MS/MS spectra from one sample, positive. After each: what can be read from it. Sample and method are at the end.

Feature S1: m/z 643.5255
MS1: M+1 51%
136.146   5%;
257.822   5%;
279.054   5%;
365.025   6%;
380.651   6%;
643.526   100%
Tentative composition C39H72NaO5+. A better scan would help confirm this. RT 21.6 min. Energy setting: 25.

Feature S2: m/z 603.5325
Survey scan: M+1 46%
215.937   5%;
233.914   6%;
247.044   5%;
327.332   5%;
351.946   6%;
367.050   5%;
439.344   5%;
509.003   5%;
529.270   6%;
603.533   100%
The ion is C39H71O4+. A better scan would help confirm this. RT 21.7 min. Energy setting: 25.

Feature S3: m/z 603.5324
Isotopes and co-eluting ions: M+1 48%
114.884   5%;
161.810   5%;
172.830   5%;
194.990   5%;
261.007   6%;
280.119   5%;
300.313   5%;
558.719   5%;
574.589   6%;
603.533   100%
Tentative composition C39H71O4+. A better scan would help confirm this. RT 21.8 min. Energy setting: 25.

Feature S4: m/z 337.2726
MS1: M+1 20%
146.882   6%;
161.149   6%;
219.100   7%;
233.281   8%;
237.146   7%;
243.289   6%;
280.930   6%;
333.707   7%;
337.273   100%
The ion is C21H37O3+. A better scan would help confirm this. RT 21.8 min. Energy setting: 25.

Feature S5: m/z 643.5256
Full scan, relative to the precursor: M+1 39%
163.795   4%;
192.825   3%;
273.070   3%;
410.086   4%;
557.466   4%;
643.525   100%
The ion is C39H72NaO5+. Another ion of the same compound would help confirm this. RT 21.9 min. Energy setting: 25.

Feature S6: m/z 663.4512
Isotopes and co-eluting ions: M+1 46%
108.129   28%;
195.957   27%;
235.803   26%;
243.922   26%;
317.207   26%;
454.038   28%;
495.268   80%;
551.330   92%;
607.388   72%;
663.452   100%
The ion is C42H64O4P+. A better scan would help confirm this. RT 22.1 min. Energy setting: 25.

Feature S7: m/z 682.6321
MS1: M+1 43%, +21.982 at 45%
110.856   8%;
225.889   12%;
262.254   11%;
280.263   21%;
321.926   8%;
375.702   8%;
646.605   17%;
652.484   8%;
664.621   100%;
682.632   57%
Ion C42H84NO5+, likely [M+H]+ of C42H83NO5; structure open. Likely class: Sphingolipids. A better scan would help confirm this. Confidence 0.93. RT 22.2 min. Energy setting: 25.
Assigned peaks: 664.621: C42H82NO4+ loss of H2O | 682.632: precursor

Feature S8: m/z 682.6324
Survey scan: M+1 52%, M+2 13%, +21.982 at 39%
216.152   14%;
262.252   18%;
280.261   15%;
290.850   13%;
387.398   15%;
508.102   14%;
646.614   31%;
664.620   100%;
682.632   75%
Ion C42H84NO5+, likely [M+H]+ of C42H83NO5; structure open. Likely class: Sphingolipids. A better scan would help confirm this. Confidence 0.93. RT 22.3 min. Energy setting: 25.
Assigned peaks: 262.252: C18H32N+ | 280.261: C18H34NO+ | 664.620: C42H82NO4+ loss of H2O | 682.632: precursor

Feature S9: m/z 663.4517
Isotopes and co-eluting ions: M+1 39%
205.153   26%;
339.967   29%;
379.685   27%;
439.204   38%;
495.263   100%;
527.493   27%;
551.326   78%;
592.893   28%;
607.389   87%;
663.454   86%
[M+H]+ of C42H63O4P; a weak lead is Tris(2,4-di-tert-butylphenyl)phosphate, CC(C)(C)c1ccc(OP(=O)(Oc2ccc(C(C)(C)C)cc2C(C)(C)C)Oc2ccc(C(C)(C)C)cc2C(C)(C)C)c(C(C)(C)C)c1 or something close to it. Confidence 0.53. RT 22.3 min. Energy setting: 25.
Candidates for C42H63O4P [M+H]+, with the chance of each: Tris(2,4-di-tert-butylphenyl)phosphate, CC(C)(C)c1ccc(OP(=O)(Oc2ccc(C(C)(C)C)cc2C(C)(C)C)Oc2ccc(C(C)(C)C)cc2C(C)(C)C)c(C(C)(C)C)c1 0.38 | not listed 0.62
Assigned peaks: 495.263: C30H40O4P+ loss of C12H24 | 551.326: C34H48O4P+ loss of C8H16 | 607.389: C38H56O4P+ loss of C4H8 | 663.454: precursor

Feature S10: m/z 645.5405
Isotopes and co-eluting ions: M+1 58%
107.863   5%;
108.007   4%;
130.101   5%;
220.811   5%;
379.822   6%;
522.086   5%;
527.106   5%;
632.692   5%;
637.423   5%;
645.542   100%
Tentative composition C39H74NaO5+. Another ion of the same compound would help confirm this. RT 22.6 min. Energy setting: 25.

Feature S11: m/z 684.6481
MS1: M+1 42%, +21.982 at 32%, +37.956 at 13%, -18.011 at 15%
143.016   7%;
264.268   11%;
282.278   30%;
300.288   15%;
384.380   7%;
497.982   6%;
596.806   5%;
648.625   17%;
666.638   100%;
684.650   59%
Tentatively the lipid Cer 42:0;O4 (C42H85NO5, [M+H]+). Confidence 0.54. RT 22.6 min. Energy setting: 25.
Assigned peaks: 264.268: C18H34N+ | 282.278: C18H36NO+ | 300.288: C18H38NO2+ | 648.625: C42H82NO3+ loss of 2 H2O | 666.638: C42H84NO4+ loss of H2O | 684.650: precursor

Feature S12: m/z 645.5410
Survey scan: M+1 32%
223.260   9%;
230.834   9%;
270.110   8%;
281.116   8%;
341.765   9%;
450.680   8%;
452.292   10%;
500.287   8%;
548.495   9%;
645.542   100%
Tentative composition C39H74NaO5+. Another ion of the same compound would help confirm this. RT 22.7 min. Energy setting: 25.

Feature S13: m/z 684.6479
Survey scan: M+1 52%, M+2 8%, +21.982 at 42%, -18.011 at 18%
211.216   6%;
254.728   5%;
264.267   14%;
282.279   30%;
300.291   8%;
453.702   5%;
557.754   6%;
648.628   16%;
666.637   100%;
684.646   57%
Tentatively the lipid Cer 42:0;O4 (C42H85NO5, [M+H]+). Confidence 0.55. RT 22.8 min. Energy setting: 25.
Assigned peaks: 264.267: C18H34N+ | 666.637: C42H84NO4+ loss of H2O | 684.646: precursor

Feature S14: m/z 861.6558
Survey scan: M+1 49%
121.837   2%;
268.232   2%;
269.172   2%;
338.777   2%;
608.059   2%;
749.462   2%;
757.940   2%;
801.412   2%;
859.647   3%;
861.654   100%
Tentative composition C53H90NaO7+. Another ion of the same compound would help confirm this. RT 22.9 min. Energy setting: 25.

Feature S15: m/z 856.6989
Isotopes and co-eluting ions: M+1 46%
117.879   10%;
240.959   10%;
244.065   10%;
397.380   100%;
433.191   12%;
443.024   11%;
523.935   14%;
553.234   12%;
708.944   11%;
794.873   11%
[M+NH4]+ of C53H90O7; a weak lead is CCCCCCC=CCC=CCCCCCCC(=O)OCC1OC(OC2CCC3(C)C(=CCC4C3CCC3(C)C(C(C)CCC(CC)C(C)C)CCC43)C2)C(O)C(O)C1O or something close to it. Likely class: Steroids and steroid derivatives. A better scan would help confirm this. Confidence 0.52. RT 22.9 min. Energy setting: 25.
Candidates for C53H90O7 [M+NH4]+, with the chance of each: CCCCCC=CCC=CCCCCCCCC(=O)OCC1OC(OC2CCC3(C)C(=CCC4C3CCC3(C)C(C(C)CCC(CC)C(C)C)CCC43)C2)C(O)C(O)C1O 0.30 | CCCCCCC=CCC=CCCCCCCCC(=O)OCC1OC(OC2CCC3(C)C(=CCC4C3CCC3(C)C(C(C)CCC(C)C(C)C)CCC43)C2)C(O)C(O)C1O 0.10 | CCCCCCC=CCC=CCCCCCCC(=O)OCC1OC(OC2CCC3(C)C(=CCC4C3CCC3(C)C(C(C)CCC(CC)C(C)C)CCC43)C2)C(O)C(O)C1O 0.09 | CCCCCCCCCC=CCCCCCCCC(=O)OCC1OC(OC2CCC3(C)C(=CCC4C3CCC3(C)C(C(C)C=CC(C)C(C)C)CCC43)C2)C(O)C(O)C1O 0.05 | CCCCCC=CCC=CCCCCCCCC(=O)OC1C(O)C(CO)OC(OC2CCC3(C)C(=CCC4C3CCC3(C)C(C(C)CCC(CC)C(C)C)CCC43)C2)C1O 0.05 | not listed 0.41
Assigned peaks: 397.380: C29H49+

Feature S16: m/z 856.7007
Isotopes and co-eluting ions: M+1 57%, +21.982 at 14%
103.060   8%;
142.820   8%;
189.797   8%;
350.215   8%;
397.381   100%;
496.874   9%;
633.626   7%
[M+NH4]+ of C53H90O7; a weak lead is CCCCCC=CCC=CCCCCCCCC(=O)OCC1OC(OC2CCC3(C)C(=CCC4C3CCC3(C)C(C(C)CCC(CC)C(C)C)CCC43)C2)C(O)C(O)C1O or something close to it. Confidence 0.63. RT 22.9 min. Energy setting: 25.
Candidates for C53H90O7 [M+NH4]+, with the chance of each: CCCCCC=CCC=CCCCCCCCC(=O)OCC1OC(OC2CCC3(C)C(=CCC4C3CCC3(C)C(C(C)CCC(CC)C(C)C)CCC43)C2)C(O)C(O)C1O 0.20 | CCCCCCCCCC=CCCCCCCCC(=O)OCC1OC(OC2CCC3(C)C(=CCC4C3CCC3(C)C(C(C)C=CC(C)C(C)C)CCC43)C2)C(O)C(O)C1O 0.10 | CCCCCCC=CCC=CCCCCCCC(=O)OCC1OC(OC2CCC3(C)C(=CCC4C3CCC3(C)C(C(C)CCC(CC)C(C)C)CCC43)C2)C(O)C(O)C1O 0.08 | CCCCCCC=CCC=CCCCCCCCC(=O)OCC1OC(OC2CCC3(C)C(=CCC4C3CCC3(C)C(C(C)CCC(C)C(C)C)CCC43)C2)C(O)C(O)C1O 0.08 | Isofucosterol 3-O-[6-O-(9-Octadecenoyl)-b-glucopyranoside], CC=C(CCC(C)C1CCC2C3CC=C4CC(OC5OC(COC(=O)CCCCCCCC=CCCCCCCCC)C(O)C(O)C5O)CCC4(C)C3CCC12C)C(C)C 0.03 | not listed 0.51
Assigned peaks: 350.215: C16H32NO7+ | 397.381: C29H49+

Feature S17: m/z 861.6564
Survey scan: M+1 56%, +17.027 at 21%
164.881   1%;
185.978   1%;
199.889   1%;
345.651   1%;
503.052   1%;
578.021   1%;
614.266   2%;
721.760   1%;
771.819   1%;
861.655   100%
The ion is C53H90NaO7+. Another ion of the same compound would help confirm this. RT 23.0 min. Energy setting: 25.

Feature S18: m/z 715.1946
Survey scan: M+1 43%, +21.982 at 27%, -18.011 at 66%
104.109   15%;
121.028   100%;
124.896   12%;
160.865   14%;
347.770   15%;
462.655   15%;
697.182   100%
Mass differences fit H2O to 697.182. Tentative formulas, best first: C28H40KN2O17+, score 0.74; C33H35N2O16+, score 0.20. The first would be C28H40N2O17 as [M+K]+. Assuming C28H40KN2O17+: peaks explained: 697.182 C28H38KN2O16+, 121.028 C7H5O2+. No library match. RT 23.1 min. Energy setting: 25.

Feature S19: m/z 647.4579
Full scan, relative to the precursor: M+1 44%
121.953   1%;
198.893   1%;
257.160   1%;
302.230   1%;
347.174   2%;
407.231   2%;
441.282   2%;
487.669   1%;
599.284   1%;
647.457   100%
Tentative composition C42H64O3P+. A better scan would help confirm this. RT 23.2 min. Energy setting: 25.

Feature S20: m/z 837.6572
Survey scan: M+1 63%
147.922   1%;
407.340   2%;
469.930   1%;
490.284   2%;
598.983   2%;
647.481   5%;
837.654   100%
Tentative composition C51H90NaO7+. Another ion of the same compound would help confirm this. RT 23.5 min. Energy setting: 25.

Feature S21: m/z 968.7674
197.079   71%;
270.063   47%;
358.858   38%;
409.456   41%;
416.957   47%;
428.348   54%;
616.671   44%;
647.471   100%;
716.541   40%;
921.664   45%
Tentative composition C63H102NO6+. Some main peaks are unassigned, so the spectrum may be mixed. RT 23.5 min. Energy setting: 25.

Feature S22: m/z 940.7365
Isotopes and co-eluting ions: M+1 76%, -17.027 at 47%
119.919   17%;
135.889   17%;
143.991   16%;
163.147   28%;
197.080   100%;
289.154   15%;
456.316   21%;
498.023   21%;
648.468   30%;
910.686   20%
Tentative composition C61H98NO6+. RT 23.5 min. Energy setting: 25.
Assigned peaks: 163.147: C12H19+ | 197.080: C10H13O4+ | 910.686: C59H92NO6+ loss of C2H6

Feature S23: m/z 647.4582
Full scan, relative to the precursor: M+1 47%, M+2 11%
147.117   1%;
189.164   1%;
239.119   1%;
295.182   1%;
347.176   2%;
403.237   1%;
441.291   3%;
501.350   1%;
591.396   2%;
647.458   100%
Ion C42H64O3P+, likely [M+H]+ of C42H63O3P; structure open. RT 23.6 min. Energy setting: 25.

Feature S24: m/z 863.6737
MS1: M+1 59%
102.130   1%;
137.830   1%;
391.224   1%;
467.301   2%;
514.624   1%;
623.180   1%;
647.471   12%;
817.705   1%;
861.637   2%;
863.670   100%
The ion is C53H92NaO7+. Another ion of the same compound would help confirm this. RT 23.7 min. Energy setting: 25.

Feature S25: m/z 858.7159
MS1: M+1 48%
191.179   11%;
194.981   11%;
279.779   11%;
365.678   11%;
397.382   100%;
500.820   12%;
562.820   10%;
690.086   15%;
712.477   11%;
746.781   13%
Tentative composition C53H96NO7+. RT 23.7 min. Energy setting: 25.

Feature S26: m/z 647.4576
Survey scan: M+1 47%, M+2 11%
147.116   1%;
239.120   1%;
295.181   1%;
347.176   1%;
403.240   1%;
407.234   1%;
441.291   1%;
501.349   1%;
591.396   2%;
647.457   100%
Ion C42H64O3P+, likely [M+H]+ of C42H63O3P; structure open. RT 23.8 min. Energy setting: 25.

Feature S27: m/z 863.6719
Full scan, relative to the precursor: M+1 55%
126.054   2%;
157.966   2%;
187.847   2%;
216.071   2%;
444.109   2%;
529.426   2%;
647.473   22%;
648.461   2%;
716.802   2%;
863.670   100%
The ion is C53H92NaO7+. Another ion of the same compound would help confirm this. RT 23.8 min. Energy setting: 25.

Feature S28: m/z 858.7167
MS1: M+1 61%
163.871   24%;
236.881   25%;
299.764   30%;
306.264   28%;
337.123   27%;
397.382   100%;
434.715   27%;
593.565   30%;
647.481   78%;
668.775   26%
[M+NH4]+ of C53H92O7; a weak lead is Sitoindoside II, CCCCCCCCC=CCCCCCCCC(=O)OCC1OC(OC2CCC3(C)C(=CCC4C3CCC3(C)C(C(C)CCC(CC)C(C)C)CCC43)C2)C(O)C(O)C1O or something close to it. RT 23.8 min. Energy setting: 25.

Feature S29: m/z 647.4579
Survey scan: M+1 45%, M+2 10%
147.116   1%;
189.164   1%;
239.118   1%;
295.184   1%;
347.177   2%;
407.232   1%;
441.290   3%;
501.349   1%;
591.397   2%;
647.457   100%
Ion C42H64O3P+, likely [M+H]+ of C42H63O3P; structure open. Likely class: Benzene and substituted derivatives. Confidence 0.83. RT 24.0 min. Energy setting: 25.
Assigned peaks: 147.116: C11H15+ | 189.164: C14H21+ | 347.177: C27H23+ | 647.457: precursor

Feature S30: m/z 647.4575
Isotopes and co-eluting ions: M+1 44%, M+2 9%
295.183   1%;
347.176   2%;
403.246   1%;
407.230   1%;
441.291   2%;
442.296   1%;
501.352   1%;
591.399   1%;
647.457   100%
The ion is C42H64O3P+. A better scan would help confirm this. RT 24.0 min. Energy setting: 25.

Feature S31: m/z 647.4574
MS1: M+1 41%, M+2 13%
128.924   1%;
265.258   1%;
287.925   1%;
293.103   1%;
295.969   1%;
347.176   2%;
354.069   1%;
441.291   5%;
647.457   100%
Tentative composition C42H64O3P+. RT 24.1 min. Energy setting: 25.

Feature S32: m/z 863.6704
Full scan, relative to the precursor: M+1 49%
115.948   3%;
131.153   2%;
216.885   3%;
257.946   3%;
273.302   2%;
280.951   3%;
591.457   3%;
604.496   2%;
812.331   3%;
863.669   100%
Tentative composition C53H92NaO7+. Another ion of the same compound would help confirm this. RT 24.2 min. Energy setting: 25.

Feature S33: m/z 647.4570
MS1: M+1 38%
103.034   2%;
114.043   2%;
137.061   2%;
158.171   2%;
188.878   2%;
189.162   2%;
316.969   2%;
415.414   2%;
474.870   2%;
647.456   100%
The ion is C42H64O3P+. A better scan would help confirm this. RT 24.3 min. Energy setting: 25.

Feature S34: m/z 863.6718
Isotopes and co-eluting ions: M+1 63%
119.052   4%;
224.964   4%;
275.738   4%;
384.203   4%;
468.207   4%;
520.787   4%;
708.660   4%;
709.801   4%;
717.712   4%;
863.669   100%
Tentative composition C53H92NaO7+. Another ion of the same compound would help confirm this. RT 24.3 min. Energy setting: 25.

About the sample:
Species: Hevea guianensis
Mass spectrometer: Thermo LTQ XL
Study design: Latex lipidomes of six Hevea species and varieties were compared to find lipid differences that may underlie latex properties. H. brasiliensis was compared with related Hevea species, using three biological replicates per sample.
Material: latex
Method: positive mode, reversed phase C18
Run details: chromatography: Reversed phase; CERI L-column3 C18 Metal-Free column (100 x 2mm, 2µm)
Study: Comprehensive lipidomic analysis of six Hevea species and varieties related to latex biosynthesis
